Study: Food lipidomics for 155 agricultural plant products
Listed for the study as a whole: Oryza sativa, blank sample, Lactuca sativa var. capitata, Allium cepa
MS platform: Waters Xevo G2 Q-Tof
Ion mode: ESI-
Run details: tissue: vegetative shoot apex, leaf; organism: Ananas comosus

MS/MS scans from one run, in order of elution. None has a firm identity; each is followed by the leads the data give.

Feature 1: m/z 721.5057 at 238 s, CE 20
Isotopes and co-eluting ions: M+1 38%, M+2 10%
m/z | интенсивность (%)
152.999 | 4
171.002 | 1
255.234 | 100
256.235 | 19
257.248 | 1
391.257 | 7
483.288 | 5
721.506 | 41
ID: Ion formula probably C38H74O10P-.
Peak assignments: 255.234 C16H31O2- | 721.506 C38H74O10P- precursor

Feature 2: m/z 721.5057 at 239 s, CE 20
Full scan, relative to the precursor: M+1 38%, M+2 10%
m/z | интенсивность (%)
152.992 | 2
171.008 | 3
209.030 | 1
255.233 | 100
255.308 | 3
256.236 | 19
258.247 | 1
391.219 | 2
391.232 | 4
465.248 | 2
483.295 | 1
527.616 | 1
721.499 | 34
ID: Ion formula probably C38H74O10P-.
Peak assignments: 255.233 C16H31O2- | 721.499 C38H74O10P- precursor

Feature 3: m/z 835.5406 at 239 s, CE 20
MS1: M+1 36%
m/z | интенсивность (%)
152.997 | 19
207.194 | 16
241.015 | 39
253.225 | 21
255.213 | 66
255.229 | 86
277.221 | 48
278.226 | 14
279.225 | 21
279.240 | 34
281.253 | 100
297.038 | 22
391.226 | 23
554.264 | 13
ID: Ion formula probably C43H80O13P-.

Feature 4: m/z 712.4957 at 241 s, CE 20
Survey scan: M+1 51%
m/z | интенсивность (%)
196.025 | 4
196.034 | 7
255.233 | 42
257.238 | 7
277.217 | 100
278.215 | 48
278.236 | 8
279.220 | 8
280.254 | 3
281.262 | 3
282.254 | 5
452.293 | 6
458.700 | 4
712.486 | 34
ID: Likely formula C39H72NO8P ([M-H]-, ion C39H71NO8P-). Likely class: Glycerophospholipids.
Peak assignments: 255.233 C16H31O2- | 277.217 C18H29O2- | 278.215 C17H28NO2- | 278.236 C14H32NO4- | 452.293 C25H43NO4P- | 712.486 C39H71NO8P- precursor
Ranked candidates for C39H72NO8P [M-H]-: CCC=CCC=CCC=CCCCCCCCC(=O)OCC(O)COP(=O)(O)OCCNC(=O)CCCCCCCCCCCCCCC: 0.10 | not listed: 0.90

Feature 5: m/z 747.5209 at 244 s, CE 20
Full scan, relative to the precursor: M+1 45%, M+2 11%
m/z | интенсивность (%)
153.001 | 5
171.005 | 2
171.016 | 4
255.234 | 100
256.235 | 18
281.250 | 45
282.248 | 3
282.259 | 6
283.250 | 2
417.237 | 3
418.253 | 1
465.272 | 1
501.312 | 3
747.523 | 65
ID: Ion formula probably C40H76O10P-.
Peak assignments: 255.234 C16H31O2- | 281.250 C18H33O2- | 747.523 C40H76O10P- precursor

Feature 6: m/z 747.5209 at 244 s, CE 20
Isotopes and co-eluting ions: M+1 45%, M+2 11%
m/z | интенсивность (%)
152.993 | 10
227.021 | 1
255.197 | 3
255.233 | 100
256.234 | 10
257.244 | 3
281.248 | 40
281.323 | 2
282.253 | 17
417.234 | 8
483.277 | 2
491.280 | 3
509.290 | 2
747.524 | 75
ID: Ion formula probably C40H76O10P-.
Peak assignments: 255.233 C16H31O2- | 281.248 C18H33O2- | 747.524 C40H76O10P- precursor

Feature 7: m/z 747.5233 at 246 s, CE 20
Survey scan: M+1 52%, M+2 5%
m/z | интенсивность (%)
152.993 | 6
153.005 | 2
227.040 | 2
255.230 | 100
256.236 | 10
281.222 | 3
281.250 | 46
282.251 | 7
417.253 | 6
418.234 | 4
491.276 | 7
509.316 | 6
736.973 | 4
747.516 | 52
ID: The ion is C40H76O10P-. This scan alone may not settle the call. Much of the strong signal is not assigned to this ion.

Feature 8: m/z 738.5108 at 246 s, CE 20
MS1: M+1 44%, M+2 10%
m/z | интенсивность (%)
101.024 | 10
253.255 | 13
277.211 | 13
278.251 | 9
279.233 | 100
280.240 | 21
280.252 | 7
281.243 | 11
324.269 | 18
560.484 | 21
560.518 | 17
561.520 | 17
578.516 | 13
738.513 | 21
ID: Tentatively the lipid PE 36:4 (C41H74NO8P, [M-H]-).
Peak assignments: 101.024 C4H5O3- | 253.255 C17H33O- | 278.251 C18H32NO- | 279.233 C18H31O2- | 578.516 C36H68NO4- | 738.513 C41H73NO8P- precursor

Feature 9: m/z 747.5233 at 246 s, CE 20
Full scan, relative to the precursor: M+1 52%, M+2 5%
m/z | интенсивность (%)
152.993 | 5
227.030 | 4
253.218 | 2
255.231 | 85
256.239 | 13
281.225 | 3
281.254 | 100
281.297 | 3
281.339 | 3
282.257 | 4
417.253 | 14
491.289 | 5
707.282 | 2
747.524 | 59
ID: The ion is C40H76O10P-. This scan alone may not settle the call.

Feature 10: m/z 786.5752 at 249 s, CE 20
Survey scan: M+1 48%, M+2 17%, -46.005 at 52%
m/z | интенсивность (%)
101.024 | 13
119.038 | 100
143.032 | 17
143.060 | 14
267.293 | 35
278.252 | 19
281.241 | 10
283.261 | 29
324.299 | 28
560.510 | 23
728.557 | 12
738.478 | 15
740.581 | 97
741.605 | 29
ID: Ion formula probably C43H80NO11-.

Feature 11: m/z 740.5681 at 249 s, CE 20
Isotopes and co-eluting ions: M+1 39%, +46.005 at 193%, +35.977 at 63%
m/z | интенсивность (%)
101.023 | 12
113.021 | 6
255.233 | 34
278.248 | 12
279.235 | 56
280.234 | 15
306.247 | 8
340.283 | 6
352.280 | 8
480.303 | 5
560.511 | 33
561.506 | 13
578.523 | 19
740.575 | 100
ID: Likely formula C42H79NO9 ([M-H]-, ion C42H78NO9-). Likely class: Sphingolipids.
Peak assignments: 255.233 C16H31O2- | 278.248 C18H32NO- | 279.235 C18H31O2- | 306.247 C19H32NO2- | 740.575 C42H78NO9- precursor

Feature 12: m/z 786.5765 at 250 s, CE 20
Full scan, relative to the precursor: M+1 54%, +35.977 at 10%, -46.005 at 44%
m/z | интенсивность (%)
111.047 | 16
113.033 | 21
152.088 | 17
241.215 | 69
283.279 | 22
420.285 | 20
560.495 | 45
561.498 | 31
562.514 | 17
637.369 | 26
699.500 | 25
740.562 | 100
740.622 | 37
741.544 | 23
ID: Ion formula probably C43H80NO11-. This scan alone may not settle the call.
Peak assignments: 241.215 C15H29O2- | 699.500 C39H71O10- | 740.562 C42H78NO9-

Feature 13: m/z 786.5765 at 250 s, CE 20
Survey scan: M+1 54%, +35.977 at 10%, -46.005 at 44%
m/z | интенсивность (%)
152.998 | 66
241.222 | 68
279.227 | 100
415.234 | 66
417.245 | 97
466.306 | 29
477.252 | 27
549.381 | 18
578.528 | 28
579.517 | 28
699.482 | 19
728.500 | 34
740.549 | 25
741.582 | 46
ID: Ion formula probably C43H80NO11-. This scan alone may not settle the call.
Peak assignments: 415.234 C21H35O8- | 417.245 C28H33O3- | 466.306 C22H44NO9- | 578.528 C40H68NO- | 579.517 C40H67O2- | 728.500 C39H70NO11-

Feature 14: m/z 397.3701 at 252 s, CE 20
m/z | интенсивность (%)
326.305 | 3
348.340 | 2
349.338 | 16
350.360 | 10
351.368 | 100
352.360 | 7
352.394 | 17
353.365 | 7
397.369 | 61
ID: The ion is C25H49O3-. This scan alone may not settle the call.

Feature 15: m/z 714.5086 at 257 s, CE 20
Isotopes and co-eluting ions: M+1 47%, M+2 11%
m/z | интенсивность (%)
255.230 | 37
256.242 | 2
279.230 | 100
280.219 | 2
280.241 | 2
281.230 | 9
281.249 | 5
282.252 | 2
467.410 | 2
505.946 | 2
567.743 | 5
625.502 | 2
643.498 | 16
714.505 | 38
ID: The ion is C39H73NO8P-. This scan alone may not settle the call. Much of the strong signal is not assigned to this ion.

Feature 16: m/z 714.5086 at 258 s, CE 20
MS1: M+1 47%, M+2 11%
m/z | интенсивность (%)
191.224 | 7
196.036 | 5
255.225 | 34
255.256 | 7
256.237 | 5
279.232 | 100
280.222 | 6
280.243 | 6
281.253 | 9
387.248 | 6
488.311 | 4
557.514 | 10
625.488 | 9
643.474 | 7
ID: Tentatively the lipid PE 34:2 (C39H74NO8P, [M-H]-).
Peak assignments: 279.232 C18H31O2- | 557.514 C34H69O5- | 625.488 C33H70O8P- | 643.474 C36H68O7P-

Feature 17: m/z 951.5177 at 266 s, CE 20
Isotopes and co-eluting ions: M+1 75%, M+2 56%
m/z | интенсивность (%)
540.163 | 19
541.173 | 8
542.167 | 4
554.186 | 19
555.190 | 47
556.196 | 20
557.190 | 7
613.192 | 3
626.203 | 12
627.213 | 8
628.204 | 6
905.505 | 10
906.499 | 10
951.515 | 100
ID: Precursor loses CH3NO to 906.499, CH2O2 to 905.505.

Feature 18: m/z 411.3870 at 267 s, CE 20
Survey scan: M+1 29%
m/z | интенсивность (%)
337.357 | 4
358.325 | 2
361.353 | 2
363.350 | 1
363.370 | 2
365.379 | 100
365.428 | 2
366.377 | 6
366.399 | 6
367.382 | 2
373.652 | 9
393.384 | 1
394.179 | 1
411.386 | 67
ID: The ion is C26H51O3-. Likely class: Fatty Acyls. This scan alone may not settle the call.
Peak assignments: 365.379 C25H49O- | 411.386 C26H51O3- precursor

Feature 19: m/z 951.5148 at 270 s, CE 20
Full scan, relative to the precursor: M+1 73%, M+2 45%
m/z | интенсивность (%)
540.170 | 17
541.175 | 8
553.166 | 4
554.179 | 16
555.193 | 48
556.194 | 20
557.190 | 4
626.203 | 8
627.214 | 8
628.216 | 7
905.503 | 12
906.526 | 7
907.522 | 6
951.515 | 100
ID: Precursor loses CO2 to 907.522, CH2O2 to 905.503.

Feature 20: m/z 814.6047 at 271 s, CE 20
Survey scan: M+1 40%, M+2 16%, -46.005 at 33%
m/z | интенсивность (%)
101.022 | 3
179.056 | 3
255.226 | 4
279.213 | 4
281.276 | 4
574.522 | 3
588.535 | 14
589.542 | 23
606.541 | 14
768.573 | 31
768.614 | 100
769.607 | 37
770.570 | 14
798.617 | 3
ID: Ion formula probably C45H84NO11-.
Peak assignments: 588.535 C38H70NO3-

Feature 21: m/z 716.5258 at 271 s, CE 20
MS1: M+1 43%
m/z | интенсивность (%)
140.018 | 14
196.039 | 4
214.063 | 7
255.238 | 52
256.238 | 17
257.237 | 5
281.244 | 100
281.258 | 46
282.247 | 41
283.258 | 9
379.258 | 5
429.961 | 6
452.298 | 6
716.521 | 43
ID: The ion is C39H75NO8P-. This scan alone may not settle the call. Much of the strong signal is not assigned to this ion.

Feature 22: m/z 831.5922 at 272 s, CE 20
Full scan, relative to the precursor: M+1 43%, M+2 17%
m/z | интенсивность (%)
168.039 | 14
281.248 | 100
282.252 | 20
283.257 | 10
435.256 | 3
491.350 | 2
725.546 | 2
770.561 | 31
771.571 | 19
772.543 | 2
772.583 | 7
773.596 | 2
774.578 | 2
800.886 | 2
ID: Likely the lipid PC 36:2 (C44H84NO8P, [M+HCOO]-). The selected precursor is its M+1 isotope peak.

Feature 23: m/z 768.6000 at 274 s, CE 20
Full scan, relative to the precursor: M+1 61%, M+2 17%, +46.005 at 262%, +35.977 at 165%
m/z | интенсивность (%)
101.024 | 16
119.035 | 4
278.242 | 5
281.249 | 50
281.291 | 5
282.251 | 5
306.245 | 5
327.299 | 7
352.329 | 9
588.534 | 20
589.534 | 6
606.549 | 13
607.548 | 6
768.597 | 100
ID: Likely the lipid HexCer 38:2;O3 (C44H83NO9, [M-H]-).
Peak assignments: 101.024 C4H5O3- | 119.035 C4H7O4- | 281.249 C18H33O2- | 306.245 C19H32NO2- | 588.534 C38H70NO3- | 589.534 C42H69O- | 606.549 C38H72NO4- | 607.548 C42H71O2- | 768.597 C44H82NO9- precursor

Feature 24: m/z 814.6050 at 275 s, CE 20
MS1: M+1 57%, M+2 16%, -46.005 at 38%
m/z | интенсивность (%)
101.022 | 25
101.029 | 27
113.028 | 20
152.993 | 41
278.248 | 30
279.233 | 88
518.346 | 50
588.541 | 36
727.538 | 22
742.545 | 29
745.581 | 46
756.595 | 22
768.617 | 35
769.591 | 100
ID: Ion formula probably C45H84NO11-. This scan alone may not settle the call.
Peak assignments: 278.248 C18H32NO- | 279.233 C18H31O2- | 588.541 C38H70NO3- | 727.538 C41H75O10- | 742.545 C41H76NO10- | 745.581 C42H81O10- | 756.595 C43H82NO9- | 769.591 C44H81O10-

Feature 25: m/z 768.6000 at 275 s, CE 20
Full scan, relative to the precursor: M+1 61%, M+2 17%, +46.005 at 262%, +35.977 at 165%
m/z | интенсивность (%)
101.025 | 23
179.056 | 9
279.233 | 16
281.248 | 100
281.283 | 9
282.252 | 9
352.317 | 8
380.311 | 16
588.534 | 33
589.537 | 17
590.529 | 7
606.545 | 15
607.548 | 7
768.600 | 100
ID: Precursor loses C6H10O5 to 606.545, C6H12O6 to 588.534.

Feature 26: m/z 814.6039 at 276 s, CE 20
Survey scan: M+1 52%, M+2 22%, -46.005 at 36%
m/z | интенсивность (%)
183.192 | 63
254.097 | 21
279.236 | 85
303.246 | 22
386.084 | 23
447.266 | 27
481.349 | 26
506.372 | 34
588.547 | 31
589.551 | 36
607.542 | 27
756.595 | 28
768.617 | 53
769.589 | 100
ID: Ion formula probably C45H84NO11-. This scan alone may not settle the call.
Peak assignments: 254.097 C19H12N- | 279.236 C18H31O2- | 447.266 C33H35O- | 506.372 C26H52NO8- | 588.547 C42H70N- | 607.542 C42H71O2- | 756.595 C43H82NO9- | 769.589 C44H81O10-

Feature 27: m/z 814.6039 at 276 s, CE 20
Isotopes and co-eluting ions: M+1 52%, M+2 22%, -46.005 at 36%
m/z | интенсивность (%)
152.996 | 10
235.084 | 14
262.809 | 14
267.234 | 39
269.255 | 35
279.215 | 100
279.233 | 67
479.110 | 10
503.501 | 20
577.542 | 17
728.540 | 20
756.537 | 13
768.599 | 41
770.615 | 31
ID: The ion is C45H84NO11-. Likely class: Sphingolipids. This scan alone may not settle the call.
Peak assignments: 235.084 C9H15O7- | 267.234 C17H31O2- | 279.233 C18H31O2- | 768.599 C44H82NO9- | 770.615 C44H84NO9-

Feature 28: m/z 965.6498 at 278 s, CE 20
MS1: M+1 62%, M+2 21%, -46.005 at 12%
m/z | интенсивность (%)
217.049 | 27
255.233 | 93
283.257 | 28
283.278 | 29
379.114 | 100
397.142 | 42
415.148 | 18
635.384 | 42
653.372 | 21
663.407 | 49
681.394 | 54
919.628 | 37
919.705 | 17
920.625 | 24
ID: Precursor loses CH3NO to 920.625.

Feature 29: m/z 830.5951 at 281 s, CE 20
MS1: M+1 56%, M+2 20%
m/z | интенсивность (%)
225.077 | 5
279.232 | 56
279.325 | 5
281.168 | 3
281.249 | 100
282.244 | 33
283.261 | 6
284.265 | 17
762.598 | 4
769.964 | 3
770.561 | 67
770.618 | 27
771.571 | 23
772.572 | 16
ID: Tentatively the lipid PC 36:2 (C44H84NO8P, [M+HCOO]-).
Peak assignments: 225.077 C11H13O5- | 279.232 C18H31O2- | 281.249 C18H33O2- | 282.244 C17H32NO2-
